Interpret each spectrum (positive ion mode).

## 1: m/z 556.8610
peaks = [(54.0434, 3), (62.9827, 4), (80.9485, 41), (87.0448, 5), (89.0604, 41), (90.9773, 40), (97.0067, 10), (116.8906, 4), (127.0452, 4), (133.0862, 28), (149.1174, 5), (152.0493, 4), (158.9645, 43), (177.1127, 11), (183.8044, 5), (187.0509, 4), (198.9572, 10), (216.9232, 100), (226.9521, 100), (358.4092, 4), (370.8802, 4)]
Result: Reads as inorganic or metal-containing ion. Observed at 753 s. CE 27.5.

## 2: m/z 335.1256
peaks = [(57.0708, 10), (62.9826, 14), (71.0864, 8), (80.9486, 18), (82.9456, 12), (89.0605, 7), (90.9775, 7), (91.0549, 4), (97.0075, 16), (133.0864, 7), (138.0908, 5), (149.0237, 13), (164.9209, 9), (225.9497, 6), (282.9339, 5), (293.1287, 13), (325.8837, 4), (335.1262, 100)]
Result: The ion is C19H20NaO4+. This ion alone may not settle the call. Observed at 758 s. CE 27.5.

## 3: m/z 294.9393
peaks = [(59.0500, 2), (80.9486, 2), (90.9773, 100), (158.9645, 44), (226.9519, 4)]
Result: Reads as inorganic or metal-containing ion. Observed at 754 s. CE 27.5.

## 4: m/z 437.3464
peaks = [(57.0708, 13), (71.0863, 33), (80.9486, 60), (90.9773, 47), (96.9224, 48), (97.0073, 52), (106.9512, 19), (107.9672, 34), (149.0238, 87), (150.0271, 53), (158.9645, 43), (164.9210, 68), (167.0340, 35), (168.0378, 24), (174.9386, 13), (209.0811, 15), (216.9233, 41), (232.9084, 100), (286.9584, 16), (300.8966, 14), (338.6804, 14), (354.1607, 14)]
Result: The ion is C26H46NO4+. What was isolated is the M+1 isotope of that ion. Observed at 753 s. CE 27.5.

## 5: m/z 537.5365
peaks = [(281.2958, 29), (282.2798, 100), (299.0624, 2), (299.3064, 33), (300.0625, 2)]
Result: Likely N-[2-(hexadecanoylamino)ethyl]hexadecanamide, CCCCCCCCCCCCCCCC(=O)NCCNC(=O)CCCCCCCCCCCCCCC or a close isomer (C34H68N2O2, [M+H]+). Class: Fatty Acyls. Observed at 759 s. CE 27.5.
Peaks: 299.3064: C18H39N2O+; 282.2798: C18H36NO+; 281.2958: C18H37N2+
Candidates for C34H68N2O2 [M+H]+, with the chance of each: N-[2-(hexadecanoylamino)ethyl]hexadecanamide, CCCCCCCCCCCCCCCC(=O)NCCNC(=O)CCCCCCCCCCCCCCC 0.73; 2-hexyl-N-[2-(2-hexyldecanoylamino)ethyl]decanamide, CCCCCCCCC(CCCCCC)C(=O)NCCNC(=O)C(CCCCCC)CCCCCCCC 0.04; none of these 0.23

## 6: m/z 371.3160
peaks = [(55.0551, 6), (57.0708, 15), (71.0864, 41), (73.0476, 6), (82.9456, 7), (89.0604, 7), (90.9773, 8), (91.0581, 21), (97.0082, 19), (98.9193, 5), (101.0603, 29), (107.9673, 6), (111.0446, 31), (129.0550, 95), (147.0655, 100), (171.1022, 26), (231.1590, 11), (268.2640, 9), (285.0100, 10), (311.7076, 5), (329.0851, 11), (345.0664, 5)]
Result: Tentatively Di(2-ethylhexyl) adipate, CCCCC(CC)COC(=O)CCCCC(=O)OCC(CC)CCCC (C22H42O4, [M+H]+). Class: Fatty Acyls. Observed at 756 s. CE 27.5.
Peaks: 171.1022: C9H15O3+; 147.0655: C6H11O4+; 129.0550: C6H9O3+; 111.0446: C6H7O2+; 101.0603: C5H9O2+; 71.0864: C5H11+; 57.0708: C4H9+; 55.0551: C4H7+
Candidates for C22H42O4 [M+H]+, with the chance of each: Di(2-ethylhexyl) adipate, CCCCC(CC)COC(=O)CCCCC(=O)OCC(CC)CCCC 0.67; Dioctyl adipate, CCCCCCCCOC(=O)CCCCC(=O)OCCCCCCCC 0.08; none of these 0.25

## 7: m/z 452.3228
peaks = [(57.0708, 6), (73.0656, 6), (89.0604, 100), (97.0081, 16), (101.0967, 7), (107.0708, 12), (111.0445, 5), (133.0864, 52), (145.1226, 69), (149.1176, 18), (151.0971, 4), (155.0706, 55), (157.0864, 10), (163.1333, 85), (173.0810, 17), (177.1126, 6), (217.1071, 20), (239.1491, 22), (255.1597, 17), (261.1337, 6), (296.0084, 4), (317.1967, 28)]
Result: Likely Bis[2-(2-butoxyethoxy)ethyl] hexandioate, CCCCOCCOCCOC(=O)CCCCC(=O)OCCOCCOCCCC (C22H42O8, [M+NH4]+). Observed at 752 s. CE 27.5.
Peaks: 239.1491: C10H23O6+; 217.1071: C10H17O5+; 177.1126: C8H17O4+; 173.0810: C8H13O4+; 163.1333: C8H19O3+; 157.0864: C8H13O3+; 155.0706: C8H11O3+; 151.0971: C6H15O4+; 149.1176: C7H17O3+; 145.1226: C8H17O2+; 133.0864: C6H13O3+; 111.0445: C6H7O2+; 107.0708: C4H11O3+; 101.0967: C6H13O+; 89.0604: C4H9O2+; 73.0656: C4H9O+; 57.0708: C4H9+
Candidates for C22H42O8 [M+NH4]+, with the chance of each: Bis[2-(2-butoxyethoxy)ethyl] hexandioate, CCCCOCCOCCOC(=O)CCCCC(=O)OCCOCCOCCCC 0.72; none of these 0.28

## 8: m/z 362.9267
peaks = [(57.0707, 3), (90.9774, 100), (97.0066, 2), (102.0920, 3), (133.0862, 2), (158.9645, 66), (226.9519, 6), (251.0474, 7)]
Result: Reads as salt cluster ion (C5H5O10Na6+). Observed at 757 s. CE 27.5.

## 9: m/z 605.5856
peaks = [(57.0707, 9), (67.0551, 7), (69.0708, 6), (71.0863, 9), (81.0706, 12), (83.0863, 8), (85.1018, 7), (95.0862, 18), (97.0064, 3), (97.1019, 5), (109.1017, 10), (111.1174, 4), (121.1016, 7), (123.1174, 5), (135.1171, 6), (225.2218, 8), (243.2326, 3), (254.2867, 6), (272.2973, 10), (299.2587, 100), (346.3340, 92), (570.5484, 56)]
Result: Fragments with one fitting formula: 135.1171 C10H15+, 121.1016 C9H13+, 109.1017 C8H13+, 97.1019 C7H13+, 95.0862 C7H11+, 85.1018 C6H13+, 83.0863 C6H11+, 81.0706 C6H9+, 71.0863 C5H11+. Observed at 752 s. CE 27.5.

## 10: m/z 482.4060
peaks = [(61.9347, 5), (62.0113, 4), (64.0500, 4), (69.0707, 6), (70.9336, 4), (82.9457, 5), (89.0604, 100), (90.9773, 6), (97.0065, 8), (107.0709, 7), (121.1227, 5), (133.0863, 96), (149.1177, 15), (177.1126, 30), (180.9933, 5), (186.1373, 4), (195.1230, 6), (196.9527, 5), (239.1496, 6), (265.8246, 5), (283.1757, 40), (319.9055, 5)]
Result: C25H56NO7+; most likely C25H52O7 as [M+NH4]+. No structure assigned. Class: Organooxygen compounds. Observed at 756 s. CE 27.5.
Peaks: 283.1757: C12H27O7+ (C13H29N lost); 239.1496: C10H23O6+; 195.1230: C8H19O5+; 149.1177: C7H17O3+; 107.0709: C4H11O3+; 69.0707: C5H9+
Candidates for C25H52O7 [M+NH4]+, with the chance of each: CCCCCCCCCCCCCOCCOCCOCCOCCOCCOCCO 0.27; CCCCCCCCCCCC(C)OCCOCCOCCOCCOCCOCCO (in silico) 0.08; none of these 0.65

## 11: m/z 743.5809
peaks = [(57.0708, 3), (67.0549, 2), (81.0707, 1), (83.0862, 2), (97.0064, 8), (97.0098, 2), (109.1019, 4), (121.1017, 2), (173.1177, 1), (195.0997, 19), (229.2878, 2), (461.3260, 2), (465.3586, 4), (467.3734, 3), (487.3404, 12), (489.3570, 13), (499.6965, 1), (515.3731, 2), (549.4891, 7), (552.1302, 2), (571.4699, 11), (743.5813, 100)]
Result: Ion formula probably C44H80NaO7+. Observed at 755 s. CE 27.5.
Peaks: 743.5813: C44H80NaO7+ precursor; 515.3731: C30H52NaO5+; 489.3570: C28H50NaO5+; 487.3404: C28H48NaO5+; 467.3734: C26H52NaO5+; 465.3586: C28H49O5+; 461.3260: C26H46NaO5+; 195.0997: C9H16NaO3+; 173.1177: C9H17O3+; 121.1017: C9H13+; 109.1019: C8H13+; 83.0862: C6H11+; 81.0707: C6H9+; 67.0549: C5H7+; 57.0708: C4H9+

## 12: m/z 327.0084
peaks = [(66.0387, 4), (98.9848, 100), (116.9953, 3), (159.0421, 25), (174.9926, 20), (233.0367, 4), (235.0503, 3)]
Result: Ion formula probably C9H19Cl3O4P+. Observed at 757 s. CE 27.5.

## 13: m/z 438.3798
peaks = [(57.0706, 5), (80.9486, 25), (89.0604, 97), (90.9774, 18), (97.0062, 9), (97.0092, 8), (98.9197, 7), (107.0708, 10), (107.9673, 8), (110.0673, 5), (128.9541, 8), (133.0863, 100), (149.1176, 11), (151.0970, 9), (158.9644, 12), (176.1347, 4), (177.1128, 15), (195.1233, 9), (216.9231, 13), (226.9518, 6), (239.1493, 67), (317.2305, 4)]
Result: C23H52NO6+; most likely C23H48O6 as [M+NH4]+. No structure assigned. Class: Organooxygen compounds. Observed at 753 s. CE 27.5.
Peaks: 239.1493: C10H23O6+ (C13H29N lost); 195.1233: C8H19O5+; 151.0970: C6H15O4+; 149.1176: C7H17O3+; 107.0708: C4H11O3+; 57.0706: C4H9+
Candidates for C23H48O6 [M+NH4]+, with the chance of each: 2-[2-[2-[2-(2-tridecoxyethoxy)ethoxy]ethoxy]ethoxy]ethanol, CCCCCCCCCCCCCOCCOCCOCCOCCOCCO 0.30; CCCCCCCCCCCC(C)OCCOCCOCCOCCOCCO (in silico) 0.07; none of these 0.63

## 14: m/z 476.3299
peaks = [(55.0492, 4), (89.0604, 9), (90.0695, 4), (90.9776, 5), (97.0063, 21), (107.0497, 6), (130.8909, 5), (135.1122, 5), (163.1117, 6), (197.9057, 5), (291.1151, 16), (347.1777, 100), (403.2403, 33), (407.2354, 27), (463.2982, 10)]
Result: Tentatively bis(2,4-ditert-butylphenyl) hydrogen phosphite, CC(C)(C)c1ccc(OP(O)Oc2ccc(C(C)(C)C)cc2C(C)(C)C)c(C(C)(C)C)c1 (C28H43O3P, [M+NH4]+). Class: Benzene and substituted derivatives. Observed at 756 s. CE 27.5.
Peaks: 403.2403: C24H36O3P+ (C4H11N lost); 347.1777: C20H28O3P+ (C8H19N lost); 291.1151: C16H20O3P+ (C12H27N lost); 97.0063: CH6O3P+
Candidates for C28H43O3P [M+NH4]+, with the chance of each: bis(2,4-ditert-butylphenyl) hydrogen phosphite, CC(C)(C)c1ccc(OP(O)Oc2ccc(C(C)(C)C)cc2C(C)(C)C)c(C(C)(C)C)c1 0.55; none of these 0.45

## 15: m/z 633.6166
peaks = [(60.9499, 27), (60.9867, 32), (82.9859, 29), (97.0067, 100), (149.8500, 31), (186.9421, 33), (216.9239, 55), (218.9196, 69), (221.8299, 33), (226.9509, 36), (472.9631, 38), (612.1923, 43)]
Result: Reads as inorganic or metal-containing ion. Observed at 755 s. CE 27.5.

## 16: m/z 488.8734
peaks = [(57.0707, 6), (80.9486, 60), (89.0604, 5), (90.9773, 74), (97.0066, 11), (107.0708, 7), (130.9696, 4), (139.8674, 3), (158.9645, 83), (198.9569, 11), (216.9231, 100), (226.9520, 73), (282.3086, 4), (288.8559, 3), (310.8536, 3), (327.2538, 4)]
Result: Reads as inorganic or metal-containing ion. Observed at 755 s. CE 27.5.

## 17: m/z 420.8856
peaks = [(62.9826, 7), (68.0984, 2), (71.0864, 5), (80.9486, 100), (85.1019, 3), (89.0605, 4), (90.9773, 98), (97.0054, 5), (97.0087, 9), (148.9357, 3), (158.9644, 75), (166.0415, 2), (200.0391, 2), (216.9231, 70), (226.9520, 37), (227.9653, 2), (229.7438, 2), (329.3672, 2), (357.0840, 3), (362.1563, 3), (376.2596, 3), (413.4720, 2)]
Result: Reads as inorganic or metal-containing ion. Observed at 758 s. CE 27.5.

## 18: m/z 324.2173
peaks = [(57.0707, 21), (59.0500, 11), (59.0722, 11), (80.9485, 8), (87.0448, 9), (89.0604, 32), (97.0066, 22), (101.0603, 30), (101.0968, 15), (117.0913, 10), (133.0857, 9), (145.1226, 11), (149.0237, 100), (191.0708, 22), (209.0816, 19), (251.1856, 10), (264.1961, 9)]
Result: C18H30NO4+; most likely C18H26O4 as [M+NH4]+. No structure assigned. Class: Benzene and substituted derivatives. Observed at 754 s. CE 27.5.
Peaks: 264.1961: C16H26NO2+ (C2H4O2 lost); 209.0816: C11H13O4+ (C7H17N lost); 149.0237: C8H5O3+ (C10H25NO lost); 145.1226: C8H17O2+ (C10H13NO2 lost); 117.0913: C6H13O2+; 101.0968: C6H13O+; 101.0603: C5H9O2+; 87.0448: C4H7O2+; 59.0500: C3H7O+; 57.0707: C4H9+
Candidates for C18H26O4 [M+NH4]+, with the chance of each: 2-O-heptyl 1-O-propyl benzene-1,2-dicarboxylate, CCCCCCCOC(=O)c1ccccc1C(=O)OCCC 0.16; CCCOC(=O)c1ccccc1C(=O)OC(C(C)C)C(C)C 0.06; 4-O-heptyl 1-O-propyl benzene-1,4-dicarboxylate, CCCCCCCOC(=O)c1ccc(C(=O)OCCC)cc1 0.05; 3-O-heptyl 1-O-propyl benzene-1,3-dicarboxylate, CCCCCCCOC(=O)c1cccc(C(=O)OCCC)c1 0.03; none of these 0.70

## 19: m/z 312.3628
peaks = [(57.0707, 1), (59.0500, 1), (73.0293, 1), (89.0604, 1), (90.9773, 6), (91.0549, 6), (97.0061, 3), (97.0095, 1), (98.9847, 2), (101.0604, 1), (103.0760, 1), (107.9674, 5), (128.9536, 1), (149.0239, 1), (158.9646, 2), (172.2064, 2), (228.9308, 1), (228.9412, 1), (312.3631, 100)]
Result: Ion formula probably C21H46N+. The call may need more than this one scan. Observed at 754 s. CE 27.5.

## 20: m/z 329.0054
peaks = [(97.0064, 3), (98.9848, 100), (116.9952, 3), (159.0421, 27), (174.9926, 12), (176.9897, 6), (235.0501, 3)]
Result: Ion formula probably C9H19Cl3O4P+. What was isolated is the M+2 isotope of that ion. Observed at 757 s. CE 27.5.

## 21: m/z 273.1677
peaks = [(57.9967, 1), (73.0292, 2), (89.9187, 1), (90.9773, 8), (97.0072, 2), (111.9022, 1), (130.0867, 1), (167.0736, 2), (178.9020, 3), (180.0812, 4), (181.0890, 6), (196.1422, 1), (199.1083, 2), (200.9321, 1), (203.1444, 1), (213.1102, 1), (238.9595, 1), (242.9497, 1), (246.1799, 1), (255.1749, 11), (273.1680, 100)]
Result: The ion is C12H26NaO5+. This ion alone may not settle the call. Observed at 753 s. CE 27.5.

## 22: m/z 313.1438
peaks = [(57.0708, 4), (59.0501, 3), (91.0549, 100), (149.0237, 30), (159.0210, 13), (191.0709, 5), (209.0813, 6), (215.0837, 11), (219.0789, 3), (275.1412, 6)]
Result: Likely Benzyl butyl phthalate, CCCCOC(=O)c1ccccc1C(=O)OCc1ccccc1 or a close isomer (C19H20O4, [M+H]+). Class: Benzene and substituted derivatives. Observed at 757 s. CE 27.5.
Peaks: 209.0813: C11H13O4+ (C8H8 lost); 191.0709: C11H11O3+ (C8H10O lost); 149.0237: C8H5O3+ (C11H16O lost); 91.0549: C7H7+
Candidates for C19H20O4 [M+H]+, with the chance of each: Benzyl butyl phthalate, CCCCOC(=O)c1ccccc1C(=O)OCc1ccccc1 0.83; none of these 0.17

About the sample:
Sample origin: Homo sapiens
Instrument: Thermo Q Exactive Orbitrap
Preparation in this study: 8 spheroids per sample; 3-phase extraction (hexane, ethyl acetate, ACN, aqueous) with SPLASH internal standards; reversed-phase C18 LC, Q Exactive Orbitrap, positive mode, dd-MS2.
Sample metadata: method: hexane phase; reversed phase C18; positive mode; treatment: adipogenic differentiation cocktail; time: day 6; material: Adipocyte spheroids; strain: TERT-hWA; extract: hexane phase
Study: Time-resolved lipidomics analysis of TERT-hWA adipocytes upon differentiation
